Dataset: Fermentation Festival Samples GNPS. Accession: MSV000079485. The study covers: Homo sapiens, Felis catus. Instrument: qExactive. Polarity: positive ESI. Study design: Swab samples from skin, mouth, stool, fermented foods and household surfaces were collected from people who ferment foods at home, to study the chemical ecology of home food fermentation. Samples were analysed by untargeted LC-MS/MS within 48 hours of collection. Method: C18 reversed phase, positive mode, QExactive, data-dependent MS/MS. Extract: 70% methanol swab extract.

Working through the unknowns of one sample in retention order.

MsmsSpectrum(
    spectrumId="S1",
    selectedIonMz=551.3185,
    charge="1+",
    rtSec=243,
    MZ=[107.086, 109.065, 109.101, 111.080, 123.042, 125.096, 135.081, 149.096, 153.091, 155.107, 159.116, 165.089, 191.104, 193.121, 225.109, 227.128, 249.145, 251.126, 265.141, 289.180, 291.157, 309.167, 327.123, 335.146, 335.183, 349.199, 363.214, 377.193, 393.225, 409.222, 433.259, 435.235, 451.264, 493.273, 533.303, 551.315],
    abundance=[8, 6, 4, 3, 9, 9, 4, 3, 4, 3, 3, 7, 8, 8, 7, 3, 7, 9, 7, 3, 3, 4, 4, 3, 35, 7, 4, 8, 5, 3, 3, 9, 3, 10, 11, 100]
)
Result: Low-mass fragments fit 159.116 C12H15+, 155.107 C9H15O2+, 149.096 C10H13O+, 135.081 C9H11O+, 125.096 C8H13O+, 111.080 C7H11O+, 109.101 C8H13+, 109.065 C7H9O+, 107.086 C8H11+.

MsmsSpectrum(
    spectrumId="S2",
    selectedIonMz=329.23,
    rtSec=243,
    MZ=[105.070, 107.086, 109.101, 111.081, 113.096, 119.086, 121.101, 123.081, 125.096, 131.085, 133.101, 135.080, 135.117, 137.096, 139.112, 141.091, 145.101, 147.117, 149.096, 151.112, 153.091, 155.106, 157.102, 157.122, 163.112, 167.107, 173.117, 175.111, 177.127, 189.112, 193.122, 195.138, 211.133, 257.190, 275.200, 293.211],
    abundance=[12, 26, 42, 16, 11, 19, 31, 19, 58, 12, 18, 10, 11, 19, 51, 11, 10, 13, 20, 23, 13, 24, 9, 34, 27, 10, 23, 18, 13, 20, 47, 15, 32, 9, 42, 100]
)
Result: Low-mass fragments fit 147.117 C11H15+, 145.101 C11H13+, 135.117 C10H15+, 133.101 C10H13+, 131.085 C10H11+, 125.096 C8H13O+, 123.081 C8H11O+, 119.086 C9H11+, 113.096 C7H13O+, 111.081 C7H11O+, 109.101 C8H13+, 107.086 C8H11+, 105.070 C8H9+.

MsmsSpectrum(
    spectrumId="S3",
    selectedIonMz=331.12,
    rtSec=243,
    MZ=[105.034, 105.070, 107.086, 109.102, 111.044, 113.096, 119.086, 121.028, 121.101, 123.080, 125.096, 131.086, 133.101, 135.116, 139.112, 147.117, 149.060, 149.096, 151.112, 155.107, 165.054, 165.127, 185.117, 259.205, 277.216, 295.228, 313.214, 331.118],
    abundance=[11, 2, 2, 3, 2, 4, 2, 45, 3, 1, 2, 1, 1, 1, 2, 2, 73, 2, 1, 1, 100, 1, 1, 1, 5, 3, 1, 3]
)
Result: Unknown.

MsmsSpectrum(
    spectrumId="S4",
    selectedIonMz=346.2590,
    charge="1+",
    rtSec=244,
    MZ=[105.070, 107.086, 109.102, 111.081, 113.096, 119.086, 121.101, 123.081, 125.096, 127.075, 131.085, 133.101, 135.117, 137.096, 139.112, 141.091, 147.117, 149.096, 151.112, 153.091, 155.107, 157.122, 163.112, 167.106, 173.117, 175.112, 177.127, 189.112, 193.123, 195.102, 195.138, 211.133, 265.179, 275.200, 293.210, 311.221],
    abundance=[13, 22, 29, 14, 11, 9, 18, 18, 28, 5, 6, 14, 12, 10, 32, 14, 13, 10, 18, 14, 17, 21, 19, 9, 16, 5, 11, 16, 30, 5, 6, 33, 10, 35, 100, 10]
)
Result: Low-mass fragments fit 173.117 C9H17O3+, 155.107 C9H15O2+, 141.091 C8H13O2+, 139.112 C9H15O+, 137.096 C9H13O+, 135.117 C10H15+, 133.101 C10H13+, 131.085 C10H11+, 127.075 C7H11O2+, 125.096 C8H13O+, 123.081 C8H11O+, 119.086 C9H11+, 113.096 C7H13O+, 111.081 C7H11O+, 109.102 C8H13+, 107.086 C8H11+, 105.070 C8H9+.

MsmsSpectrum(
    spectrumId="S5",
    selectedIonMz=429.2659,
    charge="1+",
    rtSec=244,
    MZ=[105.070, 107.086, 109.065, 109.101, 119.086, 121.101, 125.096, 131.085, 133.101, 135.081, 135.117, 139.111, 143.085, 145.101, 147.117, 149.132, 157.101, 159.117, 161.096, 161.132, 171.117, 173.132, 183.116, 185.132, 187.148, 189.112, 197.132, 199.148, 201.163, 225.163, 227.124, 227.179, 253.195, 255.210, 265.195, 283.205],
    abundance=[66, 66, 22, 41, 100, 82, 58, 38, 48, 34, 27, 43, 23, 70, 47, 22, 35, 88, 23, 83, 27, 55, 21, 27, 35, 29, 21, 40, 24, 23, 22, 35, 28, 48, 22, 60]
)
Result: Low-mass fragments fit 173.132 C13H17+, 171.117 C13H15+, 161.132 C12H17+, 159.117 C12H15+, 157.101 C12H13+, 149.132 C11H17+, 147.117 C11H15+, 145.101 C11H13+, 143.085 C11H11+, 139.111 C9H15O+, 135.117 C10H15+, 135.081 C9H11O+, 133.101 C10H13+, 131.085 C10H11+, 125.096 C8H13O+, 119.086 C9H11+, 109.101 C8H13+, 109.065 C7H9O+, 107.086 C8H11+, 105.070 C8H9+.

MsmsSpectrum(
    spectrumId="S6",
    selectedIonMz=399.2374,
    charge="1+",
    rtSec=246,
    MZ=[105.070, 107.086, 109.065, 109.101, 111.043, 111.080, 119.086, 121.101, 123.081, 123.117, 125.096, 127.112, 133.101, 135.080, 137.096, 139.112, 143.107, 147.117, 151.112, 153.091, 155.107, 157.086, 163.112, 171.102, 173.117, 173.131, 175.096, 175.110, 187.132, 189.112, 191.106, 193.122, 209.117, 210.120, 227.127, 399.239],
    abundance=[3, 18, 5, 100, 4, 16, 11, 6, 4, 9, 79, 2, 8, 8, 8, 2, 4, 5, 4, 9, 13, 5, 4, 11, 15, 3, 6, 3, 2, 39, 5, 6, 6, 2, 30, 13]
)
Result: Low-mass fragments fit 173.117 C9H17O3+, 171.102 C9H15O3+, 155.107 C9H15O2+, 137.096 C9H13O+, 135.080 C9H11O+, 133.101 C10H13+, 125.096 C8H13O+, 123.117 C9H15+, 119.086 C9H11+, 111.080 C7H11O+, 109.101 C8H13+, 107.086 C8H11+.

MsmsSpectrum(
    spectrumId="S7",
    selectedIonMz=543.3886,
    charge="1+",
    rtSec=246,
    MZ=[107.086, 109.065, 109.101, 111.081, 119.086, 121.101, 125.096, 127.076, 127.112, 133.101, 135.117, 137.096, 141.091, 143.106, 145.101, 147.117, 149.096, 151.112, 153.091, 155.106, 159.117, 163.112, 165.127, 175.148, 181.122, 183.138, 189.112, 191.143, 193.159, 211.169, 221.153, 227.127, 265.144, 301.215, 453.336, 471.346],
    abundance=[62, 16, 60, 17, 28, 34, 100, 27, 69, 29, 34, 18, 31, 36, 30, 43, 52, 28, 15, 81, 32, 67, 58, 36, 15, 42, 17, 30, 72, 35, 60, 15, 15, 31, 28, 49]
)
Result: Low-mass fragments fit 165.127 C11H17O+, 163.112 C11H15O+, 159.117 C12H15+, 155.106 C9H15O2+, 153.091 C9H13O2+, 151.112 C10H15O+, 149.096 C10H13O+, 147.117 C11H15+, 145.101 C11H13+, 143.106 C8H15O2+, 141.091 C8H13O2+, 137.096 C9H13O+, 135.117 C10H15+, 133.101 C10H13+, 127.112 C8H15O+, 127.076 C7H11O2+, 125.096 C8H13O+, 119.086 C9H11+, 111.081 C7H11O+, 109.101 C8H13+, 109.065 C7H9O+, 107.086 C8H11+.

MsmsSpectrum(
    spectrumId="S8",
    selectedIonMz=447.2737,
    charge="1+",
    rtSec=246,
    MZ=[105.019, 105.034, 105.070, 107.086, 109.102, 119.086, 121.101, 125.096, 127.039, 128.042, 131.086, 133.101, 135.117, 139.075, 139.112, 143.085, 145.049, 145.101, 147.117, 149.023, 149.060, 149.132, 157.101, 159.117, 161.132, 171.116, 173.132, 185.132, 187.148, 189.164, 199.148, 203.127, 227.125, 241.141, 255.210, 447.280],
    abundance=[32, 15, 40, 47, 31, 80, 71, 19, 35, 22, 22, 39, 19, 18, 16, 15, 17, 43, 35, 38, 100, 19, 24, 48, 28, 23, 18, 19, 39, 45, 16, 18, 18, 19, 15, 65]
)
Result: Low-mass fragments fit 173.132 C13H17+, 171.116 C13H15+, 161.132 C12H17+, 159.117 C12H15+, 157.101 C12H13+, 149.132 C11H17+, 147.117 C11H15+, 145.101 C11H13+, 143.085 C11H11+, 139.112 C9H15O+, 135.117 C10H15+, 133.101 C10H13+, 131.086 C10H11+, 127.039 C6H7O3+, 125.096 C8H13O+, 119.086 C9H11+, 109.102 C8H13+, 107.086 C8H11+, 105.070 C8H9+, 105.019 C3H5O4+.

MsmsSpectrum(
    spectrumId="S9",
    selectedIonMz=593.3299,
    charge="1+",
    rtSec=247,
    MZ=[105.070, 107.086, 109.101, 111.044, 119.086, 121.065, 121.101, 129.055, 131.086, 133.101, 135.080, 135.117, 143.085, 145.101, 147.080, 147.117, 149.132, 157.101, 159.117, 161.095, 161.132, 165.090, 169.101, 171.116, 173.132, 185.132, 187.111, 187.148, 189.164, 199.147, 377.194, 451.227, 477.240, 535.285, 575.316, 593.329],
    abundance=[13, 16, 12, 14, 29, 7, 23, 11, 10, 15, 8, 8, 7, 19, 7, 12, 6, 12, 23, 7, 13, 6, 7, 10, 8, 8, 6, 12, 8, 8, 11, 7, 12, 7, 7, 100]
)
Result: Low-mass fragments fit 173.132 C13H17+, 171.116 C13H15+, 169.101 C13H13+, 161.132 C12H17+, 159.117 C12H15+, 157.101 C12H13+, 149.132 C11H17+, 147.117 C11H15+, 145.101 C11H13+, 143.085 C11H11+, 135.117 C10H15+, 133.101 C10H13+, 131.086 C10H11+, 129.055 C6H9O3+, 121.065 C8H9O+, 119.086 C9H11+, 111.044 C6H7O2+, 109.101 C8H13+, 107.086 C8H11+, 105.070 C8H9+.

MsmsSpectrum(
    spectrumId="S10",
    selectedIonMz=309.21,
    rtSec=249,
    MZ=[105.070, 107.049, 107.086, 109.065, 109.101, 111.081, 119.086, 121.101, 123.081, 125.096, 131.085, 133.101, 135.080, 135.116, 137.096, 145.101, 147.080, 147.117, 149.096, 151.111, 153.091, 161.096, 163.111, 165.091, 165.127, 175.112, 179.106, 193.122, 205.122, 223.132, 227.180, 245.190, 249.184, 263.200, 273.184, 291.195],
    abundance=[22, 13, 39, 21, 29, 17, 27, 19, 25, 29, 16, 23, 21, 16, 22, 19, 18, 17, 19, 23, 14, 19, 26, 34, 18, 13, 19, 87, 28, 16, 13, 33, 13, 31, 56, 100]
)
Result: Low-mass fragments fit 147.117 C11H15+, 145.101 C11H13+, 135.116 C10H15+, 133.101 C10H13+, 131.085 C10H11+, 119.086 C9H11+, 109.101 C8H13+, 109.065 C7H9O+, 107.086 C8H11+, 107.049 C7H7O+, 105.070 C8H9+.

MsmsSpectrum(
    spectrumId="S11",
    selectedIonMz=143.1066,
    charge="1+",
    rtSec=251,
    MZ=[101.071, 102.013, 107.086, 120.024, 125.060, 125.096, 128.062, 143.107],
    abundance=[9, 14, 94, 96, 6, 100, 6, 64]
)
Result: Low-mass fragments fit 125.096 C8H13O+, 101.071 C4H9N2O+.

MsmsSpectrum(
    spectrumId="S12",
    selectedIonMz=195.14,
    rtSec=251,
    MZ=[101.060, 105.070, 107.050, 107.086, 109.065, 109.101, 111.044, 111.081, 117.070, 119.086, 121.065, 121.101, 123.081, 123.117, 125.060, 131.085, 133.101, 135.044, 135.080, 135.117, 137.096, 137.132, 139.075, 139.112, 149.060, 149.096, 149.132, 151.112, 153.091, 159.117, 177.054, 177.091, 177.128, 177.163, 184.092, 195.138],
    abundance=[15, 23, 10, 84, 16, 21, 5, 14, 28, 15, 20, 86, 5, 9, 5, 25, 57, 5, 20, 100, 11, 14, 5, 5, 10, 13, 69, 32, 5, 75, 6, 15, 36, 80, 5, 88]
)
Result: Low-mass fragments fit 153.091 C9H13O2+, 133.101 C10H13+, 123.117 C9H15+, 121.065 C8H9O+, 119.086 C9H11+, 111.081 C7H11O+, 109.101 C8H13+, 109.065 C7H9O+, 107.086 C8H11+, 107.050 C7H7O+, 105.070 C8H9+, 101.060 C5H9O2+.

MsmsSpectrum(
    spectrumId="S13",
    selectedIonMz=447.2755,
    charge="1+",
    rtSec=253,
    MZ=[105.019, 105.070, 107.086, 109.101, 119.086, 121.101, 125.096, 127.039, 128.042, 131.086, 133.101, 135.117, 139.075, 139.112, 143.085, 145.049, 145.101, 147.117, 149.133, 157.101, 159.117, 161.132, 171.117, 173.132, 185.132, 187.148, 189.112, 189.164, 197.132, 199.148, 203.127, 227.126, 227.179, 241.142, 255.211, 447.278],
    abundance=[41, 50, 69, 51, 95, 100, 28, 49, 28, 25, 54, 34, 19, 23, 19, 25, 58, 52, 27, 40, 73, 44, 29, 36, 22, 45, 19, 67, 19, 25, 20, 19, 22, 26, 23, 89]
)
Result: Low-mass fragments fit 173.132 C13H17+, 171.117 C13H15+, 161.132 C12H17+, 159.117 C12H15+, 157.101 C12H13+, 149.133 C11H17+, 147.117 C11H15+, 145.101 C11H13+, 143.085 C11H11+, 139.112 C9H15O+, 135.117 C10H15+, 133.101 C10H13+, 131.086 C10H11+, 127.039 C6H7O3+, 125.096 C8H13O+, 119.086 C9H11+, 109.101 C8H13+, 107.086 C8H11+, 105.070 C8H9+, 105.019 C3H5O4+.

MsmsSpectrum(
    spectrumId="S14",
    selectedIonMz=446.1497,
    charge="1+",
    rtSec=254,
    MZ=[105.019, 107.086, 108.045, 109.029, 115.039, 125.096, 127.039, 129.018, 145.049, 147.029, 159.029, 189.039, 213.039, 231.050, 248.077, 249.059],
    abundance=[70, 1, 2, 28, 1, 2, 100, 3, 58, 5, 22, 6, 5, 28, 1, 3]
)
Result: Low-mass fragments fit 147.029 C5H7O5+, 145.049 C6H9O4+, 127.039 C6H7O3+, 109.029 C6H5O2+, 105.019 C3H5O4+.

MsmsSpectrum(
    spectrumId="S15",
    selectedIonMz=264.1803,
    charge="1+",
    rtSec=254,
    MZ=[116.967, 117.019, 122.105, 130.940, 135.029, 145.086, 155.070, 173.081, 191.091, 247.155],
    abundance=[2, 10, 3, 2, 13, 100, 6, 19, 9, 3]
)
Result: Low-mass fragments fit 145.086 C7H13O3+.

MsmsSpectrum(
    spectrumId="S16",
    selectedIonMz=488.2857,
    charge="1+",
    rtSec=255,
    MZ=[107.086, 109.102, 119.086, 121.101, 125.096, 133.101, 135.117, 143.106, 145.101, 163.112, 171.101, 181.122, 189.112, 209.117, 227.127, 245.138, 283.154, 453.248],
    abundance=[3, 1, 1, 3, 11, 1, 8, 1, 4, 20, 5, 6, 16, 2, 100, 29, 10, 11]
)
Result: Low-mass fragments fit 171.101 C9H15O3+, 163.112 C11H15O+, 135.117 C10H15+, 125.096 C8H13O+.
